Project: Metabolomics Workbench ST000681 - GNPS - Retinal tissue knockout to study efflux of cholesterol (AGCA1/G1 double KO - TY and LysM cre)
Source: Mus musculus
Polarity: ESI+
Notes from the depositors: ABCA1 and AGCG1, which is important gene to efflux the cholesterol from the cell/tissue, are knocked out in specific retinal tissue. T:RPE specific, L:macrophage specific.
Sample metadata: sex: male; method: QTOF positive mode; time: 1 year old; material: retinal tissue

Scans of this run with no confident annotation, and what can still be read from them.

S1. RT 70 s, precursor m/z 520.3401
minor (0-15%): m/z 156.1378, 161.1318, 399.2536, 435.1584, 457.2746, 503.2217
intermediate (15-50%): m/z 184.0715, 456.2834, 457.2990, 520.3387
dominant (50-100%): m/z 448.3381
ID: Composition C26H51NO7P+; not identified further. A better scan would help confirm this.

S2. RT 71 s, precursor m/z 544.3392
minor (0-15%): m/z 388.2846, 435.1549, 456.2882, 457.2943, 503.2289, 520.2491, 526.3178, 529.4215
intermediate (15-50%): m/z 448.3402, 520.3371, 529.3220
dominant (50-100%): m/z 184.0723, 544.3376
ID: Ion C28H51NO7P+, likely [M+H]+ of C28H50NO7P; structure open. Class: Glycerophospholipids. Confidence 0.79.
Annotated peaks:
544.3376: C28H51NO7P+ precursor
456.2882: C24H43NO5P+ loss of C4H8O2
448.3402: C27H46NO4+ loss of CH5O3P
184.0723: C5H15NO4P+

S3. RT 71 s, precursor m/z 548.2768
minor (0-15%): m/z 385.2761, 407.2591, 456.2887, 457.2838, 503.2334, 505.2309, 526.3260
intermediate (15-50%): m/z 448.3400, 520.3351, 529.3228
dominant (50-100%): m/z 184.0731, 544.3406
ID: Tentative composition C27H44NNaO7P+. This ion alone may not settle the call. Much of the strong signal is not assigned to this ion.

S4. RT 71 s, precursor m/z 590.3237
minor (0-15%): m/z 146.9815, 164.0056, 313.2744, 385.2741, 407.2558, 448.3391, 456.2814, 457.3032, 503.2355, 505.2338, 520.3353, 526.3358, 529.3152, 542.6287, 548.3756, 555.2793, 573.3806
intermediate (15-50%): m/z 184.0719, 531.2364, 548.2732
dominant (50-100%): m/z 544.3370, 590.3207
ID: Tentative composition C30H50NNaO7P+. Confidence 0.58.
Annotated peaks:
590.3207: C30H50NNaO7P+ precursor
548.2732: C27H44NNaO7P+ loss of C3H6
505.2338: C25H39NaO7P+ loss of C5H11N
385.2741: C25H37O3+
313.2744: C19H37O3+
184.0719: C10H11NNaO+
146.9815: C2H5NaO4P+

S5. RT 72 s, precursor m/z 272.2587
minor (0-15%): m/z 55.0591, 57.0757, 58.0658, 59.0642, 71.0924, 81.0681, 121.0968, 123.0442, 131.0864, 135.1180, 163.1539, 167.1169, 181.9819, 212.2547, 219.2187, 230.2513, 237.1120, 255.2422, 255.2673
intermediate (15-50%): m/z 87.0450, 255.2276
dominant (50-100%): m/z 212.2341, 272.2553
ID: By mass alone: 87.0450 C4H7O2+, 58.0658 C3H8N+. No confident formula. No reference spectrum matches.

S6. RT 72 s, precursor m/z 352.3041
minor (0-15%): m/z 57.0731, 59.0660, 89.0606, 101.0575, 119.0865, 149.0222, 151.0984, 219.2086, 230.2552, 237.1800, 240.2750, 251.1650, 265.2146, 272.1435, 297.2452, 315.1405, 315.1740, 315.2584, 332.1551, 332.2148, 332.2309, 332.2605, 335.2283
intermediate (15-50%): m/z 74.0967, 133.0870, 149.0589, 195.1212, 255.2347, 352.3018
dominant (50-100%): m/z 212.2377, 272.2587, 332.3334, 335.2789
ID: By mass alone: 89.0606 C4H9O2+, 74.0967 C4H12N+. No confident formula. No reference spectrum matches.

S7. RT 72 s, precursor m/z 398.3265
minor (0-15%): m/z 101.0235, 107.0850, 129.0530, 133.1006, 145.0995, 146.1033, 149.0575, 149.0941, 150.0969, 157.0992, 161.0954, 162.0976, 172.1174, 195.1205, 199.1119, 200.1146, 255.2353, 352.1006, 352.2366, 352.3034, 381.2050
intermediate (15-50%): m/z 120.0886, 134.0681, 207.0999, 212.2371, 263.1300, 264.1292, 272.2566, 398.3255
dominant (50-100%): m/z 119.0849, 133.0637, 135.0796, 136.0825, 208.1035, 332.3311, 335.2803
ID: Tentative composition C23H44NO4+.

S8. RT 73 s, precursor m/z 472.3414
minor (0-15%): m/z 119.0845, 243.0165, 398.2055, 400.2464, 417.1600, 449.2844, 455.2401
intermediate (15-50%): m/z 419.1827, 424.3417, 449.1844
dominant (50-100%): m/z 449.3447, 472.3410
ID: Tentative composition C22H51NO7P+. Possibly formed in the source. Much of the strong signal is not assigned to this ion.
